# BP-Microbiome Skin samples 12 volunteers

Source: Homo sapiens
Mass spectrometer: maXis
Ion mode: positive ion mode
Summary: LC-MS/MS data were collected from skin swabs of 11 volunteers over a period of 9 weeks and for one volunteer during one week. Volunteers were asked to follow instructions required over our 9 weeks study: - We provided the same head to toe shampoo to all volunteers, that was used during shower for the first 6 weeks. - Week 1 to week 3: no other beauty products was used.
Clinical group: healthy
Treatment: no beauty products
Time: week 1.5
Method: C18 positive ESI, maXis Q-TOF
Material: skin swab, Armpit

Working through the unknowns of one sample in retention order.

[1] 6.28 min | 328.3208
95.085: 7% <C7H11+>;
111.077: 5%;
121.101: 8% <C9H13+>;
141.127: 6% <C9H17O+>;
149.130: 5%;
179.176: 7%;
207.174: 5%;
216.101: 5%;
222.997: 6%;
239.238: 8% <C16H31O+>;
247.181: 4%;
268.275: 5%;
277.211: 5%;
280.299: 13% <C19H38N+>;
281.305: 6%;
282.312: 5%;
292.301: 19% <C20H38N+>;
293.298: 9%;
306.880: 4%;
309.211: 6%;
310.236: 4%;
310.275: 8%;
310.312: 100% <C20H40NO+>;
311.316: 40%;
311.348: 9%;
312.312: 14%;
316.104: 5%;
328.320: 10% <C20H42NO2+ (precursor)>
Assignment: Likely formula C20H41NO2 ([M+H]+, ion C20H42NO2+). Estimated probability 0.84.

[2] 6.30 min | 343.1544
86.992: 3%;
91.054: 2%;
105.034: 29% <C7H5O+>;
106.041: 3%;
113.080: 2%;
125.095: 2%;
137.966: 3%;
141.025: 3%;
157.067: 2%;
162.902: 3%;
163.076: 100% <C10H11O2+>;
164.079: 13%;
165.082: 4%;
183.001: 3%;
183.181: 3%;
245.246: 3%;
283.147: 2%;
283.187: 2%;
298.304: 2%;
319.182: 2%;
341.347: 2%
Assignment: [M+H]+ of C20H22O5; best candidate, uncertain: Di(propylene glycol) dibenzoate, CC(COCC(C)OC(=O)c1ccccc1)OC(=O)c1ccccc1. This scan alone may not settle the call. Estimated probability 0.55.
Possible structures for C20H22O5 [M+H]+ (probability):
Di(propylene glycol) dibenzoate, CC(COCC(C)OC(=O)c1ccccc1)OC(=O)c1ccccc1 0.55
2-(2-benzoyloxypropoxy)propyl benzoate, CC(COC(=O)c1ccccc1)OCC(C)OC(=O)c1ccccc1 0.07
3-(3-benzoyloxypropoxy)propyl benzoate, O=C(OCCCOCCCOC(=O)c1ccccc1)c1ccccc1 0.05
something else 0.33

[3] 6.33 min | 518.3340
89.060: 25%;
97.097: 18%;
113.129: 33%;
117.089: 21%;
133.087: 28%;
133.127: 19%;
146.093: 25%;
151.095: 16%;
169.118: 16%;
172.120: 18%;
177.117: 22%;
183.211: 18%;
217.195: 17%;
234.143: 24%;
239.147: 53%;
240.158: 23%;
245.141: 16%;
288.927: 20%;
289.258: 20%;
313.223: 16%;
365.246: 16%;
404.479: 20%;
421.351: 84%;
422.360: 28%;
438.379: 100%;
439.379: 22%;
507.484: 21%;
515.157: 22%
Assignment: Tentative composition C26H48NO9+. This spectrum alone may not be enough to confirm it. Much of the strong signal is not assigned to this ion.

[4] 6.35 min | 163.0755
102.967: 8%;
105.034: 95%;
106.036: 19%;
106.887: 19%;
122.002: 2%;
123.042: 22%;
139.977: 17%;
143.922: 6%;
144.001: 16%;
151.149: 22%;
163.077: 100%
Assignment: Tentative formulas, best first: C10H11O2+ (34% of fragment height). If C10H11O2+: main product ions: 123.042 C7H7O2+, 105.034 C7H5O+.

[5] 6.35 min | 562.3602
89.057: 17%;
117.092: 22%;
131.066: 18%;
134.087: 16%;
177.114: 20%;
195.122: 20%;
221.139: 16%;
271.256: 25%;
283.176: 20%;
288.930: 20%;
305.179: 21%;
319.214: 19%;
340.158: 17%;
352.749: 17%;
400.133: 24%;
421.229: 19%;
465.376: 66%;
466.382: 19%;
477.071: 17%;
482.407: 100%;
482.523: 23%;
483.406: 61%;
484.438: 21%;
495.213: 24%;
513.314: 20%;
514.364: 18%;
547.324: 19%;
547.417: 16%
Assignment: By mass alone: 117.092 C6H13O2+.

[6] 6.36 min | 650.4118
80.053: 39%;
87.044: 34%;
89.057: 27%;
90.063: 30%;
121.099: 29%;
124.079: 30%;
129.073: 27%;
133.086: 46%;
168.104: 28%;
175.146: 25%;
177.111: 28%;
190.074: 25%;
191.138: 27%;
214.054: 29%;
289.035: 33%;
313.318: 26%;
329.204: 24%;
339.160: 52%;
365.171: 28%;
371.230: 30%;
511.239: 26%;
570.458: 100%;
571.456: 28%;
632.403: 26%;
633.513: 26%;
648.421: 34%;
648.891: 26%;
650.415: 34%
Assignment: Losses from the precursor: H2O to 632.403, SO3 to 570.458. By mass alone: 87.044 C4H7O2+.

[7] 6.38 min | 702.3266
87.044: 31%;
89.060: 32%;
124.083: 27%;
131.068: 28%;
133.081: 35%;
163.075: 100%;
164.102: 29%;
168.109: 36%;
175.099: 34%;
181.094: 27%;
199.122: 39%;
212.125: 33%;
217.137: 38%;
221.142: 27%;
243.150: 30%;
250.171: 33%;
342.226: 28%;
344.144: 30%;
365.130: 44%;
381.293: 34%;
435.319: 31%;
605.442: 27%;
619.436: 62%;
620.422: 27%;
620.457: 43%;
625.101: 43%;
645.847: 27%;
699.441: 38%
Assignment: Tentative composition C40H48NO10+. Another ion of the same compound would help confirm this.

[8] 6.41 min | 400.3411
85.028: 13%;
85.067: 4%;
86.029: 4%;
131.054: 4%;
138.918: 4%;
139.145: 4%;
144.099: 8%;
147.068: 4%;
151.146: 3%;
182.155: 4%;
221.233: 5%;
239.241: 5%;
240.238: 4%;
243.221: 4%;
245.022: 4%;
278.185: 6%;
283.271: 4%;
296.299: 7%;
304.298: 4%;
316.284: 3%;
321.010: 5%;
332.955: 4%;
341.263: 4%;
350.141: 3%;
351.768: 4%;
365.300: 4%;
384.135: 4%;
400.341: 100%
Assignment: Tentative composition C23H46NO4+.

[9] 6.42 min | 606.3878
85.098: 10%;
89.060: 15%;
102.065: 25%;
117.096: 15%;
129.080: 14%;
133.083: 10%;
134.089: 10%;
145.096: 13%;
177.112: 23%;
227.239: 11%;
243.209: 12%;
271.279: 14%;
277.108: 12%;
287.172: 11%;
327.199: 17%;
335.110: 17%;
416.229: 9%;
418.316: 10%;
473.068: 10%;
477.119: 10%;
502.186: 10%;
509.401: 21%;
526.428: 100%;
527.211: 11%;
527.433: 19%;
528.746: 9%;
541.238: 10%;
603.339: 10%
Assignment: Tentative composition C27H60NO11S+. This scan alone may not settle the call.

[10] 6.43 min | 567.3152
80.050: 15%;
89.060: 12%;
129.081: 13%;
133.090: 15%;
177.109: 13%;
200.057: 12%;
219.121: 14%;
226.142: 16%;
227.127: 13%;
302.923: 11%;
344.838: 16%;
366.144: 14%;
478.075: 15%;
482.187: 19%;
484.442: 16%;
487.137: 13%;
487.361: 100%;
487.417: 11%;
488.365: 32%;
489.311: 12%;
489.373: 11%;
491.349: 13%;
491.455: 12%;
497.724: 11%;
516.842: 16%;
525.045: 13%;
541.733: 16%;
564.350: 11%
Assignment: Tentative composition C25H52NaO10S+. This scan alone may not settle the call. Much of the strong signal is not assigned to this ion.

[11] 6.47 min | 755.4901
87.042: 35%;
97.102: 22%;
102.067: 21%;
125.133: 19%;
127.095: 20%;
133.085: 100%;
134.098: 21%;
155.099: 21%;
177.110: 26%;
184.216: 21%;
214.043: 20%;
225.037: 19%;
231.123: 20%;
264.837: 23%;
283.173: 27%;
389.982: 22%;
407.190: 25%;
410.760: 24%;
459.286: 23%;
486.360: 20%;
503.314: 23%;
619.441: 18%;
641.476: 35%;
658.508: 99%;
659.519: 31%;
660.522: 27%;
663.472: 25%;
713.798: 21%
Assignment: By mass alone: 125.133 C9H17+, 97.102 C7H13+.

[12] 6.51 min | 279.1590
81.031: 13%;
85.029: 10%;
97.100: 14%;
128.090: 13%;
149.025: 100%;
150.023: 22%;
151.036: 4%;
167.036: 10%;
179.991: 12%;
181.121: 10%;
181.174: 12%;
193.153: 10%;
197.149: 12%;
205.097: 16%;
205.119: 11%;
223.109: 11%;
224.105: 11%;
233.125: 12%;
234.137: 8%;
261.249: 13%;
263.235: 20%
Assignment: Likely formula C16H22O4 ([M+H]+, ion C16H23O4+). Much of the strong signal is not assigned to this ion.

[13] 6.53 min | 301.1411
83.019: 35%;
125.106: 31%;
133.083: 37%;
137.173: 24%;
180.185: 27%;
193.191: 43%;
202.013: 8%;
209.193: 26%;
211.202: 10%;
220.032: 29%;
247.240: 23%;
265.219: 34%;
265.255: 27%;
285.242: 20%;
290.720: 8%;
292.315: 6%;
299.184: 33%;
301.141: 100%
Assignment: Tentative composition C16H22NaO4+. This scan alone may not settle the call. Much of the strong signal is not assigned to this ion.

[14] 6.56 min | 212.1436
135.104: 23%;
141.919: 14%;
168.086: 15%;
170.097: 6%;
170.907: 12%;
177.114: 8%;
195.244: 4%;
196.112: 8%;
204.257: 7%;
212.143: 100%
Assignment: Likely formula C15H17N ([M+H]+, ion C15H18N+).

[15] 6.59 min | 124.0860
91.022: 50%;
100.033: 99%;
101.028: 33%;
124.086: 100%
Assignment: Tentative composition C6H10N3+. This scan alone may not settle the call.

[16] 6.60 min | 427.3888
324.327: 100% <C21H42NO+>;
325.329: 23%;
326.336: 2%;
427.389: 20% <C25H51N2O3+ (precursor)>
Assignment: Tentatively carboxymethyl-dimethyl-[3-(octadecanoylamino)propyl]azanium, CCCCCCCCCCCCCCCCCC(=O)NCCC[N+](C)(C)CC(=O)[O-] or a related isomer (C25H50N2O3, [M+H]+). Estimated probability 0.69.
Possible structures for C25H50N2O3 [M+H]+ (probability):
carboxymethyl-dimethyl-[3-(octadecanoylamino)propyl]azanium, CCCCCCCCCCCCCCCCCC(=O)NCCC[N+](C)(C)CC(=O)[O-] 0.69
CC(C)CCCCCCCCCCCCCCC(=O)NCCC[N+](C)(C)CC(=O)[O-] 0.06
something else 0.25

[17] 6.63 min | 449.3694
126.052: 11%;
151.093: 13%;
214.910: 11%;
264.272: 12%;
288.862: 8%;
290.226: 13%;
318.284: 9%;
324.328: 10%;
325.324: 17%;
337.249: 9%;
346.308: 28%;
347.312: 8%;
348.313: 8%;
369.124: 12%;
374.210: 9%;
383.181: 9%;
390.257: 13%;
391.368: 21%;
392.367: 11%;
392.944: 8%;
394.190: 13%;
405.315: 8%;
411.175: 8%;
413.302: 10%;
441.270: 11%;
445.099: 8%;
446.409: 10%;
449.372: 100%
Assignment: The ion is C25H50N2NaO3+. Another ion of the same compound would help confirm this.

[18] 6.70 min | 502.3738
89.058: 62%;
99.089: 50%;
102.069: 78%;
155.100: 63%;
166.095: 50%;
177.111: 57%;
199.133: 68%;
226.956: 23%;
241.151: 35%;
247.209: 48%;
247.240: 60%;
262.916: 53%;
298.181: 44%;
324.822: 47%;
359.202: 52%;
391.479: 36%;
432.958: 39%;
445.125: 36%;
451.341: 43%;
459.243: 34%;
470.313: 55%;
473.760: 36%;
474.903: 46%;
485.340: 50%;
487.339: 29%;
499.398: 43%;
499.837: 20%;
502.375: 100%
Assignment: Tentative composition C27H52NO7+. Much of the strong signal is not assigned to this ion.

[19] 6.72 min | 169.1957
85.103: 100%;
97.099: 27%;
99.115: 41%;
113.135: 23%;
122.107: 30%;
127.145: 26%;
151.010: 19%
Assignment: Tentative composition C12H25+. This scan alone may not settle the call. Much of the strong signal is not assigned to this ion.
